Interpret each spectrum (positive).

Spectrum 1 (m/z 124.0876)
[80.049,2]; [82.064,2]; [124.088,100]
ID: Ion formula probably C6H10N3+. This scan alone may not settle the call. Retention 7.6 min.

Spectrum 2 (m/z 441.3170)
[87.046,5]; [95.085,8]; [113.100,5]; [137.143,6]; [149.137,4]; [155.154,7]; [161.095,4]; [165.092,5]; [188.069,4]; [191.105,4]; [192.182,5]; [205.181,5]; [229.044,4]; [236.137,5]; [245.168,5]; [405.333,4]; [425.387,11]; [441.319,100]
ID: By mass alone: 95.085 C7H11+. Retention 7.6 min.

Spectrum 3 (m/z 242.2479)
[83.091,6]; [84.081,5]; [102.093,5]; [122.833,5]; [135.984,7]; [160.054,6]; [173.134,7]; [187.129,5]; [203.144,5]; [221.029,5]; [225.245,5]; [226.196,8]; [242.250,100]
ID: The ion is C15H32NO+. This scan alone may not settle the call. Retention 7.6 min.

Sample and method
Organism: Homo sapiens
Acquired on: maXis
Study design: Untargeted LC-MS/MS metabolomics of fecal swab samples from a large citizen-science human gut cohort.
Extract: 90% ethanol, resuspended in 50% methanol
Material: feces
Clinical group: unhealthy (not otherwise specified)
Title: AmericanGut3K dataset
